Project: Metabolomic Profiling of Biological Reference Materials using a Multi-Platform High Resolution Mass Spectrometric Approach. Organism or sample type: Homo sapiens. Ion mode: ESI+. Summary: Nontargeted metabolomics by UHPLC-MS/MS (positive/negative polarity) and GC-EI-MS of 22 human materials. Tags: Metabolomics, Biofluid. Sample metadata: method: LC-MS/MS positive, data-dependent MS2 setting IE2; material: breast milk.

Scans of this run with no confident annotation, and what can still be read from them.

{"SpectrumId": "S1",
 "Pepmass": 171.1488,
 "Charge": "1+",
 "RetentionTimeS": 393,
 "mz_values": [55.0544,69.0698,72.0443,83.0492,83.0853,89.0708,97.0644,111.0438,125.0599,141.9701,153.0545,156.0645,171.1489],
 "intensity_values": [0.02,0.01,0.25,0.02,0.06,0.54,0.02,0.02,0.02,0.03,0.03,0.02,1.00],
 "label": ["C4H7+ (loss of C5H12N2O)","","C3H6NO+ (loss of C6H13N)","","C6H11+ (loss of C3H8N2O)","C3H9N2O+ (loss of C6H10)","","","","","","","C9H19N2O+ (precursor)"]}
Result: C9H19N2O+; most likely C9H18N2O as [M+H]+. No structure assigned.
Ranked candidates for C9H18N2O [M+H]+: 3-Cyclohexyl-1,1-dimethylurea, CN(C)C(=O)NC1CCCCC1 27% | other 73%

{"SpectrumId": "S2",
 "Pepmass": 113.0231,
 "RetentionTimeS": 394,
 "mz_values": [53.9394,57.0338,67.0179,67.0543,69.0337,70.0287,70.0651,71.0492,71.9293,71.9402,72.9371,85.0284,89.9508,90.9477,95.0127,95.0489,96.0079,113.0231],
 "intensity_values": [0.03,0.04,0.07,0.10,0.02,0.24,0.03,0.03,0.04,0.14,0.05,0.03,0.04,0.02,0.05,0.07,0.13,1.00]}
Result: Precursor loses H2O to 95.0127, CO to 85.0284, CH2O2 to 67.0179. By mass alone: 95.0127 C5H3O2+, 85.0284 C4H5O2+, 69.0337 C4H5O+, 67.0179 C4H3O+, 57.0338 C3H5O+. No formula scored well. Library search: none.

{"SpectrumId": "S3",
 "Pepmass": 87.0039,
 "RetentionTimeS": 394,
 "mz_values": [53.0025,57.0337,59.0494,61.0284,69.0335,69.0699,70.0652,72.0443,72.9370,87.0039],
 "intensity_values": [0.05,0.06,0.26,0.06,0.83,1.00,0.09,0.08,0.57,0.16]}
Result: No formula scored well. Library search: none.

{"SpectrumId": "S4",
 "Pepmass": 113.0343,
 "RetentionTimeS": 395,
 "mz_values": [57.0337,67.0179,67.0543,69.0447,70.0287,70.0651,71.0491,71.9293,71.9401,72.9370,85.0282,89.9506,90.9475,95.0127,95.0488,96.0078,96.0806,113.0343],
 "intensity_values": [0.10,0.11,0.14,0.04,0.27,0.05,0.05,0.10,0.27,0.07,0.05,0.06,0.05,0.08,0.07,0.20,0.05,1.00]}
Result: C4H5N2O2+; most likely C4H4N2O2 as [M+H]+. No structure assigned.

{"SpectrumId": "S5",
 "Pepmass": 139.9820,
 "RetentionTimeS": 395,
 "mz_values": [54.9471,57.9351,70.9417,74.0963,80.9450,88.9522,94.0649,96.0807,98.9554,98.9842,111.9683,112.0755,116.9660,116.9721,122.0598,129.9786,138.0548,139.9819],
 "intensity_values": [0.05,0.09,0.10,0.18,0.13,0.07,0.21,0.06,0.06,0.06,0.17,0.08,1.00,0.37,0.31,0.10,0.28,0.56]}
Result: Reads as inorganic or metal-containing ion.

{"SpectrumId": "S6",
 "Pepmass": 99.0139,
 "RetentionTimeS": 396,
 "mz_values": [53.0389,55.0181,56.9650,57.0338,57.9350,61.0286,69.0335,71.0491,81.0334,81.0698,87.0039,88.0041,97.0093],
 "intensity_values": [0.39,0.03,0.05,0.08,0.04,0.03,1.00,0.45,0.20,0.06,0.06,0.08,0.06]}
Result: By mass alone: 53.0389 C4H5+. No formula scored well. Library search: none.

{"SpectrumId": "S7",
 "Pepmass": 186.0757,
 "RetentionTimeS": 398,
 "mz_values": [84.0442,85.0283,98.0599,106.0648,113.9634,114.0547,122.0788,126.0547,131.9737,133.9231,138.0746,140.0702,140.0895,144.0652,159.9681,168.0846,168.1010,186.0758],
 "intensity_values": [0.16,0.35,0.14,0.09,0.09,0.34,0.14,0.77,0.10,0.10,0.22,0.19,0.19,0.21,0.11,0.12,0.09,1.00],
 "label": ["C4H6NO+ (loss of C4H6O3)","C4H5O2+ (loss of C4H7NO2)","C5H8NO+ (loss of C3H4O3)","C7H8N+ (loss of CH4O4)","","C5H8NO2+ (loss of C3H4O2)","","C6H8NO2+ (loss of C2H4O2)","","","","C7H10NO2+ (loss of CH2O2)","","C6H10NO3+ (loss of C2H2O)","","","","C8H12NO4+ (precursor)"]}
Result: C8H12NO4+; most likely C8H11NO4 as [M+H]+. No structure assigned.

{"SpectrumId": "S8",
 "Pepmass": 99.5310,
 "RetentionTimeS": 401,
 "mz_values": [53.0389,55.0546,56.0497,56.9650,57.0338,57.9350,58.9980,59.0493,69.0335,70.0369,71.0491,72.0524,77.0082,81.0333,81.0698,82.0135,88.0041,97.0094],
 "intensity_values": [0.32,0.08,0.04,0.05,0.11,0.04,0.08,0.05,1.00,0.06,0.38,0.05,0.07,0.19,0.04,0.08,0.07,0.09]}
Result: No formula scored well. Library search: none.

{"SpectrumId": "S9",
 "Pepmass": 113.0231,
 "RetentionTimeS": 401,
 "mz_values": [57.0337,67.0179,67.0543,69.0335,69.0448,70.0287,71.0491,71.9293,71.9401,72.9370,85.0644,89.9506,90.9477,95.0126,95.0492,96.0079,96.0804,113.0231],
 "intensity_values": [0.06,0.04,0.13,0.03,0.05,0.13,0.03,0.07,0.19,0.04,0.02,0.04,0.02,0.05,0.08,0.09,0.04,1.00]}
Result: C5H5O3+; most likely C5H4O3 as [M+H]+. No structure assigned.

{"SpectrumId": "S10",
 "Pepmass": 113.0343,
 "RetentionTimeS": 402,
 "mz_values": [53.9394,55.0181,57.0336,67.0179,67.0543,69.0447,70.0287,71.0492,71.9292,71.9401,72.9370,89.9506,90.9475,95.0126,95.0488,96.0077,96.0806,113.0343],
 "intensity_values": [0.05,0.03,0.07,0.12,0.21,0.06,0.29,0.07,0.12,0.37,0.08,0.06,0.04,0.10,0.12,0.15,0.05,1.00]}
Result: C4H5N2O2+; most likely C4H4N2O2 as [M+H]+. No structure assigned.

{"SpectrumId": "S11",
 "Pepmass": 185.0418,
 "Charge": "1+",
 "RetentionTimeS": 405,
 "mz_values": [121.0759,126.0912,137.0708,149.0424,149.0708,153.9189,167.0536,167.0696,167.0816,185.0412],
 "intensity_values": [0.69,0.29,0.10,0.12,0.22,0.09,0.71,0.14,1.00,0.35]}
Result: Best ion formula, uncertain: C12H9S+. Much of the strong signal is not assigned to this ion.

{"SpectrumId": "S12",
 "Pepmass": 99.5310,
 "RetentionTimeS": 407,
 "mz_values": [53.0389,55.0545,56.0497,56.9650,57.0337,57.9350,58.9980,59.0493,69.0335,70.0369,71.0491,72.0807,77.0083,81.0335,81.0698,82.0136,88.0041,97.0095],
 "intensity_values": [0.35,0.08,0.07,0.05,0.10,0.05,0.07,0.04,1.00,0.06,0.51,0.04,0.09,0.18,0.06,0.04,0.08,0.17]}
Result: No formula scored well. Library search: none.

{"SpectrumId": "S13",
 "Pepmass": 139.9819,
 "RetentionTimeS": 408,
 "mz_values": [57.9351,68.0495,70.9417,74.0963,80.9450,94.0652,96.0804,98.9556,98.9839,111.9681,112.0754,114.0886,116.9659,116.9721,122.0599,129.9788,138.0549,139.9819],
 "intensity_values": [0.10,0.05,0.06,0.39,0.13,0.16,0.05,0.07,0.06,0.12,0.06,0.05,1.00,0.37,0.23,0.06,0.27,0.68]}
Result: Reads as inorganic or metal-containing ion.

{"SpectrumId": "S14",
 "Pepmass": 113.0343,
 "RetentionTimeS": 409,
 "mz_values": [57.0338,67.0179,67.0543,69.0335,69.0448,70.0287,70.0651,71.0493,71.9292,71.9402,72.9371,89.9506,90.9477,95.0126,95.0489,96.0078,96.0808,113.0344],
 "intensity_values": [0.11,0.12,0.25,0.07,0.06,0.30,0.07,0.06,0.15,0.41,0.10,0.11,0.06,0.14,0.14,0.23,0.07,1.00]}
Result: C4H5N2O2+; most likely C4H4N2O2 as [M+H]+. No structure assigned.

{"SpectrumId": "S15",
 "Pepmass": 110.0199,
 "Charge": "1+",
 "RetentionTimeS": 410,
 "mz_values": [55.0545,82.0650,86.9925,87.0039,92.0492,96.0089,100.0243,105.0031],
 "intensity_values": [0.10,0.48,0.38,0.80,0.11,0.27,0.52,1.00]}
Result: No formula scored well. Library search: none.
